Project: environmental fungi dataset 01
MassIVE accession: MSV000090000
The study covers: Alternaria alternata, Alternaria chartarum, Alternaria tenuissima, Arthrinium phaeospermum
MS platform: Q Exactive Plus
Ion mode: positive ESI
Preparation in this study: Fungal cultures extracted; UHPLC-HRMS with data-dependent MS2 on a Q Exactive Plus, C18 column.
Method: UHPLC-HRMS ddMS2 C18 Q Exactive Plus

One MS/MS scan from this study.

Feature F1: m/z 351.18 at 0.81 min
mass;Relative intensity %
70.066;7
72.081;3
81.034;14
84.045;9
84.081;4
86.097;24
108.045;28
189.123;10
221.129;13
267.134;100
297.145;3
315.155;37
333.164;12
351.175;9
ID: By mass alone: 108.045 C6H6NO+, 86.097 C5H12N+, 81.034 C5H5O+. No formula scored well. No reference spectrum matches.
